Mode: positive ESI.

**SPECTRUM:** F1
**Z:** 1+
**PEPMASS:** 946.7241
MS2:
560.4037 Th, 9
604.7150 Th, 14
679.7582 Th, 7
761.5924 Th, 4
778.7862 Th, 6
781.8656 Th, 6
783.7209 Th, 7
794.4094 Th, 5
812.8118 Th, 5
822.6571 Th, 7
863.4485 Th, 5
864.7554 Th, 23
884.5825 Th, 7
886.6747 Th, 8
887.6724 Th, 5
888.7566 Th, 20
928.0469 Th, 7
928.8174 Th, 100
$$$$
Best ion formula, uncertain: C52H100NO13+. This scan alone may not settle the call. Some main peaks are unassigned, so the spectrum may be mixed. Elutes at 23.3 min.

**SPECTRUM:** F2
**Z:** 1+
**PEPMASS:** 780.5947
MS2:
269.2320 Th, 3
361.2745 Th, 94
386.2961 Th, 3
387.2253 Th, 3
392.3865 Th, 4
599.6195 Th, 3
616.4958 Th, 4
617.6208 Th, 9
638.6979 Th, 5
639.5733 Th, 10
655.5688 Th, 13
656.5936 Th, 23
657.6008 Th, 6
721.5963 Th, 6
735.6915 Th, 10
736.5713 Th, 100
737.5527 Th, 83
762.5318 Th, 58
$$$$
Best ion formula, uncertain: C45H83NO7P+. Likely class: Glycerophospholipids. Elutes at 23.3 min.
Peak formulas, by exact mass: 361.2745 C23H37O3+ | 639.5733 C43H75O3+ | 655.5688 C43H75O4+ | 737.5527 C43H78O7P+

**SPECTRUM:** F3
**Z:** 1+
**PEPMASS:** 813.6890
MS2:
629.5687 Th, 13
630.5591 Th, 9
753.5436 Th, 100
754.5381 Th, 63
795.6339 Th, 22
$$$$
Ion formula C47H94N2O6P+; adduct and structure open. This scan alone may not settle the call. Some main peaks are unassigned, so the spectrum may be mixed. Elutes at 23.4 min.

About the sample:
Organism or sample type: Homo sapiens
Acquired on: LTQ Orbitrap Velos
Strain: HEK293T
Material: cells
Treatment: viral protein orf7a plasmid
Time: 48 h
Project: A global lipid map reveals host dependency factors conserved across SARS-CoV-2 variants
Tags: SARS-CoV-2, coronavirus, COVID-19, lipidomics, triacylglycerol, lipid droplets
